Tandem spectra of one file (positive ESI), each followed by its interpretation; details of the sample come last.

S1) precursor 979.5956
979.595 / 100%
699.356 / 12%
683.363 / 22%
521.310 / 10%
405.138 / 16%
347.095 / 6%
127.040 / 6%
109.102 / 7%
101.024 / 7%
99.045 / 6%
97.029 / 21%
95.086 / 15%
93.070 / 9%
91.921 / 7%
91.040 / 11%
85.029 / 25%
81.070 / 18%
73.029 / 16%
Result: Fragments with one fitting formula: 127.040 C6H7O3+, 109.102 C8H13+, 101.024 C4H5O3+, 99.045 C5H7O2+, 97.029 C5H5O2+, 95.086 C7H11+, 93.070 C7H9+, 85.029 C4H5O2+, 81.070 C6H9+. Observed at 15.2 min.

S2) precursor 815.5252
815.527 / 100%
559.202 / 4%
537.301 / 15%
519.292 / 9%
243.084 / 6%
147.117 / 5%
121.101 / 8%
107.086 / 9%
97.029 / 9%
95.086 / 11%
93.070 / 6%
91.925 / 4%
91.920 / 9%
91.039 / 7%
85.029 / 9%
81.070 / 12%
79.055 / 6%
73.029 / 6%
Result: Tentative composition C45H76NaO11+. This scan alone may not settle the call. Observed at 14.8 min.
Fragment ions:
815.527 C45H76NaO11+ precursor
243.084 C9H16NaO6+
147.117 C11H15+
121.101 C9H13+
107.086 C8H11+
97.029 C5H5O2+
95.086 C7H11+
93.070 C7H9+
91.039 C3H7O3+
85.029 C4H5O2+
81.070 C6H9+
79.055 C6H7+
73.029 C3H5O2+

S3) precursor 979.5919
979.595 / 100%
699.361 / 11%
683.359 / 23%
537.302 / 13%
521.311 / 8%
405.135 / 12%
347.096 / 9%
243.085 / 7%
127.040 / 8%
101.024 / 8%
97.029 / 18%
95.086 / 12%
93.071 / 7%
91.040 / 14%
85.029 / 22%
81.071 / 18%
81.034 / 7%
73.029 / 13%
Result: Fragments with one fitting formula: 127.040 C6H7O3+, 97.029 C5H5O2+, 95.086 C7H11+, 91.040 C3H7O3+. Observed at 15.4 min.

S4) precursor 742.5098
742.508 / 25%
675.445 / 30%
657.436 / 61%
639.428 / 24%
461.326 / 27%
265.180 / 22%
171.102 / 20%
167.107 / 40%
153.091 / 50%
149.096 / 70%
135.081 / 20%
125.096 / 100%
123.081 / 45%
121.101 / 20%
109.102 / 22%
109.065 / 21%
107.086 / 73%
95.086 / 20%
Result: Tentatively Nigericin, COC1CC(CC2CCC(C)C(C(C)C(=O)O)O2)OC2(OC(C)(C3CCC(C)(C4OC(C5OC(O)(CO)C(C)CC5C)CC4C)O3)CC2C)C1C (C40H68O11, [M+NH4]+). Observed at 15.7 min.
Fragment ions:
742.508 C40H72NO11+ precursor
657.436 C39H61O8+
639.428 C39H59O7+
461.326 C28H45O5+
265.180 C16H25O3+
171.102 C9H15O3+
167.107 C10H15O2+
153.091 C9H13O2+
149.096 C10H13O+
135.081 C9H11O+
125.096 C8H13O+
123.081 C8H11O+
121.101 C9H13+
109.102 C8H13+
109.065 C7H9O+
107.086 C8H11+
95.086 C7H11+
Possible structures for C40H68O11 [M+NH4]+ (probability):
Nigericin, COC1CC(CC2CCC(C)C(C(C)C(=O)O)O2)OC2(OC(C)(C3CCC(C)(C4OC(C5OC(O)(CO)C(C)CC5C)CC4C)O3)CC2C)C1C 0.53
Abierixin, COC1CC(CC(O)CCC(C)C=C(C)C(=O)O)OC2(OC(C)(C3CCC(C)(C4OC(C5OC(O)(CO)C(C)CC5C)CC4C)O3)CC2C)C1C 0.12
CC1CC(C)C(O)(CO)OC1C1CC(C)C(C2(C)CCC(C3(C)CC(C)C4(OC(CC5CCC(C)C(C(C)C(=O)O)O5)CC(CO)C4C)O3)O2)O1 0.04
something else 0.31

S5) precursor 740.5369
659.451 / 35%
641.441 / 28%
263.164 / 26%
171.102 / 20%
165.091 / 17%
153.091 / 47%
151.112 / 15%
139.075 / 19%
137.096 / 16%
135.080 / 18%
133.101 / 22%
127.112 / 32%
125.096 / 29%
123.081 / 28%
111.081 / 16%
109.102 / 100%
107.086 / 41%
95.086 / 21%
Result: Fragments with one fitting formula: 171.102 C9H15O3+, 151.112 C10H15O+, 137.096 C9H13O+, 135.080 C9H11O+, 133.101 C10H13+, 127.112 C8H15O+, 125.096 C8H13O+, 123.081 C8H11O+, 111.081 C7H11O+, 109.102 C8H13+, 107.086 C8H11+, 95.086 C7H11+. Observed at 15.2 min.

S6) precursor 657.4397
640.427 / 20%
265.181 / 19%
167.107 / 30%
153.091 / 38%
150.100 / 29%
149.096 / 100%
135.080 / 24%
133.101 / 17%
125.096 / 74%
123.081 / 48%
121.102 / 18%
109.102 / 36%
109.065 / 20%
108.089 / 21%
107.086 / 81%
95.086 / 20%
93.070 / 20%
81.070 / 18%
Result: Fragments with one fitting formula: 149.096 C10H13O+, 135.080 C9H11O+, 133.101 C10H13+, 125.096 C8H13O+, 123.081 C8H11O+, 121.102 C9H13+, 109.102 C8H13+, 109.065 C7H9O+, 107.086 C8H11+, 95.086 C7H11+, 93.070 C7H9+, 81.070 C6H9+. Observed at 15.4 min.

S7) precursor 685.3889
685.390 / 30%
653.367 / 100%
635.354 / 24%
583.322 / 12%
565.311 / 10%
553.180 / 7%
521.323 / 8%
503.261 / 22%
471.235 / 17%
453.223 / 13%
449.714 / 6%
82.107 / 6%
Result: Formula candidates: C41H58NaO5S+ 0.11. Observed at 15.4 min.

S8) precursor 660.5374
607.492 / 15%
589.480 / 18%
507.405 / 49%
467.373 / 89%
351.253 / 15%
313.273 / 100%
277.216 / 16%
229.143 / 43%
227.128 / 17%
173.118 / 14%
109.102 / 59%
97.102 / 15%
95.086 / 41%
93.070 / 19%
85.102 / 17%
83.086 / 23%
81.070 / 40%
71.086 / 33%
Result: Fragments with one fitting formula: 173.118 C9H17O3+, 109.102 C8H13+, 97.102 C7H13+, 95.086 C7H11+, 93.070 C7H9+, 85.102 C6H13+, 83.086 C6H11+, 81.070 C6H9+. Observed at 15.1 min.

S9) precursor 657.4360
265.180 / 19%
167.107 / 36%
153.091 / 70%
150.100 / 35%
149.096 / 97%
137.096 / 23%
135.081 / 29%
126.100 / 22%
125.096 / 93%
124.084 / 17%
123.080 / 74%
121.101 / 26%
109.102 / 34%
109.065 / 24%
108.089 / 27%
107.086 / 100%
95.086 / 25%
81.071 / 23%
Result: [M+H]+ of C39H60O8; a weak lead is C=CC=CCCC1OC2CCC3(C)OC4C(O)CC5(C)OC(CCC=C(C)C(C)=CC=O)C(C)CC5OC4CC3OC2CCC1(C)O or something close to it. Observed at 15.4 min.
Fragment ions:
265.180 C16H25O3+
167.107 C10H15O2+
153.091 C9H13O2+
149.096 C10H13O+
137.096 C9H13O+
135.081 C9H11O+
125.096 C8H13O+
123.080 C8H11O+
121.101 C9H13+
109.102 C8H13+
109.065 C7H9O+
107.086 C8H11+
95.086 C7H11+
81.071 C6H9+
Possible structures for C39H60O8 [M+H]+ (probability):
C=CC=CCCC1OC2CCC3(C)OC4C(O)CC5(C)OC(CCC=C(C)C(C)=CC=O)C(C)CC5OC4CC3OC2CCC1(C)O 0.15
C=CC=CCCC1CC(C)(O)CC2OC3CC4OC5CC(C)C(CCC=C(C)C(C)=CC=O)OC5(C)CC(O)C4OC3(C)CCC2O1 0.10
something else 0.75

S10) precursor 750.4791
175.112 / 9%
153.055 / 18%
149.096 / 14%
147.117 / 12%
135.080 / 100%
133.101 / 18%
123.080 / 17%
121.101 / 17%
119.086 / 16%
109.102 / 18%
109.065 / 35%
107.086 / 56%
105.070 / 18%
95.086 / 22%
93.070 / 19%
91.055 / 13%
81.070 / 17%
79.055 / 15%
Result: Tentative composition C41H68NO11+. Observed at 14.7 min.
Fragment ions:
175.112 C12H15O+
153.055 C8H9O3+
149.096 C10H13O+
147.117 C11H15+
135.080 C9H11O+
133.101 C10H13+
123.080 C8H11O+
121.101 C9H13+
119.086 C9H11+
109.102 C8H13+
109.065 C7H9O+
107.086 C8H11+
105.070 C8H9+
95.086 C7H11+
93.070 C7H9+
91.055 C7H7+
81.070 C6H9+
79.055 C6H7+
Possible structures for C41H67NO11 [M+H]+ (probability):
Venturicidin A, CCC(=O)C(C)C(O)C(C)CC(C)C1OC(=O)CC2(O)CC=C(C)C(O2)C(C)=CCCCC(OC2CC(OC(N)=O)C(O)C(C)O2)C=CC(C)CC1C 0.22
something else 0.78

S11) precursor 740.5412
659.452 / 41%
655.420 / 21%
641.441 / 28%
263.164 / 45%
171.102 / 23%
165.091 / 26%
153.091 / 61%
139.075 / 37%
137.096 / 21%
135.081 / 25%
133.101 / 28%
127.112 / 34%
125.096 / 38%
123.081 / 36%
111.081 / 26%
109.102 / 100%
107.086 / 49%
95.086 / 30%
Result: Fragments with one fitting formula: 171.102 C9H15O3+, 137.096 C9H13O+, 135.081 C9H11O+, 133.101 C10H13+, 127.112 C8H15O+, 125.096 C8H13O+, 123.081 C8H11O+, 111.081 C7H11O+, 109.102 C8H13+, 107.086 C8H11+, 95.086 C7H11+. Formula candidates: C38H79NO10P+ 0.23. Observed at 15.2 min.

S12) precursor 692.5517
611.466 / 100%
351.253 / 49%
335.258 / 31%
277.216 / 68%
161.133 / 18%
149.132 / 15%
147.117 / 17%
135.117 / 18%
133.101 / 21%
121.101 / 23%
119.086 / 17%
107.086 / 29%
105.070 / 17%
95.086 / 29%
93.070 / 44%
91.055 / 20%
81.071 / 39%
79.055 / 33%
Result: Fragments with one fitting formula: 161.133 C12H17+, 149.132 C11H17+, 147.117 C11H15+, 135.117 C10H15+, 133.101 C10H13+, 121.101 C9H13+, 119.086 C9H11+, 107.086 C8H11+, 105.070 C8H9+, 95.086 C7H11+, 93.070 C7H9+, 91.055 C7H7+. Observed at 14.6 min.

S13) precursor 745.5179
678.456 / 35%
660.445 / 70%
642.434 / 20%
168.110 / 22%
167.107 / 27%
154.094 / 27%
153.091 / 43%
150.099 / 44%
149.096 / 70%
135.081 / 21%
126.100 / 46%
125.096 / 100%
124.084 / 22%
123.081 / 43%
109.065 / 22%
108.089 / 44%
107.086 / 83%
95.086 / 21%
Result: Fragments with one fitting formula: 149.096 C10H13O+, 135.081 C9H11O+, 125.096 C8H13O+, 123.081 C8H11O+, 109.065 C7H9O+, 107.086 C8H11+, 95.086 C7H11+. Observed at 15.4 min.

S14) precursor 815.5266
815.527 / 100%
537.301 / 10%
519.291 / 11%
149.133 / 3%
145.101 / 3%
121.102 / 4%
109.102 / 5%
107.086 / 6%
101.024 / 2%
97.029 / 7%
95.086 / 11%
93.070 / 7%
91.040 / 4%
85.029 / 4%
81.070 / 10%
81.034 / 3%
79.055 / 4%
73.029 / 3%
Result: C45H76NaO11+; most likely C45H76O11 as [M+Na]+. No structure assigned. Observed at 14.7 min.
Fragment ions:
815.527 C45H76NaO11+ precursor
149.133 C11H17+
145.101 C11H13+
121.102 C9H13+
109.102 C8H13+
107.086 C8H11+
101.024 C4H5O3+
97.029 C5H5O2+
95.086 C7H11+
93.070 C7H9+
91.040 C3H7O3+
85.029 C4H5O2+
81.070 C6H9+
81.034 C5H5O+
79.055 C6H7+
73.029 C3H5O2+

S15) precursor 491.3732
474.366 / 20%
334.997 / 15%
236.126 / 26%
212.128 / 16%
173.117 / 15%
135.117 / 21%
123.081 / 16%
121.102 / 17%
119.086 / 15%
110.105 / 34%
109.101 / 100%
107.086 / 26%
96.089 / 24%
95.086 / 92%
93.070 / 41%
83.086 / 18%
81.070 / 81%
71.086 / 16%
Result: Tentative composition C30H51O5+. Observed at 14.5 min.
Fragment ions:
173.117 C9H17O3+
135.117 C10H15+
123.081 C8H11O+
121.102 C9H13+
119.086 C9H11+
109.101 C8H13+
107.086 C8H11+
95.086 C7H11+
93.070 C7H9+
83.086 C6H11+
81.070 C6H9+
71.086 C5H11+

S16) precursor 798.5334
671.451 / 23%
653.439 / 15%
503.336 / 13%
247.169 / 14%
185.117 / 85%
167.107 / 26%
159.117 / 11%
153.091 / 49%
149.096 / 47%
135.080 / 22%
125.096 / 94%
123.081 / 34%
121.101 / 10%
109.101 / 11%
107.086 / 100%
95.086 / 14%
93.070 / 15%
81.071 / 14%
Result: [M+NH4]+ of C43H72O12; a weak lead is COC(=O)C(C)C1OC(CC2CC(OC)C(C)C3(O2)OC(C)(C2CCC(C)(C4OC(C5OC(O)(COC(C)=O)C(C)CC5C)CC4C)O2)CC3C)CCC1C or something close to it. Observed at 15.2 min.
Fragment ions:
503.336 C30H47O6+
247.169 C16H23O2+
185.117 C10H17O3+
167.107 C10H15O2+
159.117 C12H15+
153.091 C9H13O2+
149.096 C10H13O+
135.080 C9H11O+
125.096 C8H13O+
123.081 C8H11O+
121.101 C9H13+
109.101 C8H13+
107.086 C8H11+
95.086 C7H11+
93.070 C7H9+
81.071 C6H9+
Possible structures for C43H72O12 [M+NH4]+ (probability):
COC(=O)C(C)C1OC(CC2CC(OC)C(C)C3(O2)OC(C)(C2CCC(C)(C4OC(C5OC(O)(COC(C)=O)C(C)CC5C)CC4C)O2)CC3C)CCC1C 0.22
COC1CC(CC2CCC(C)C(C(C)C(=O)O)O2)OC2(OC(C)(C3CCC(C)(C4OC(C5OC(COC(C)=O)(OC)C(C)CC5C)CC4C)O3)CC2C)C1C (in silico) 0.03
something else 0.75

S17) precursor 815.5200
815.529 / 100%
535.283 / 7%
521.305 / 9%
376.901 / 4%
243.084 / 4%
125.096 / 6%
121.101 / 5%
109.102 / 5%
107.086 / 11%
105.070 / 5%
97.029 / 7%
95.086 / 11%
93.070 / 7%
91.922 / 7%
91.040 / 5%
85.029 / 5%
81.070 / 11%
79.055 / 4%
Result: Fragments with one fitting formula: 125.096 C8H13O+, 121.101 C9H13+, 109.102 C8H13+, 107.086 C8H11+, 105.070 C8H9+, 97.029 C5H5O2+, 95.086 C7H11+, 93.070 C7H9+, 85.029 C4H5O2+, 81.070 C6H9+. Observed at 14.9 min.

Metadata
Mass spectrometer: Q Exactive
Extract: ethyl acetate
Medium: OBA agar
Run type: medium control
Data set: Streptomyces scabiei 87.22 MYMm/YMSm/OBA positive and negative ionization mode
Keywords: plant pathogen Streptomyces scabiei
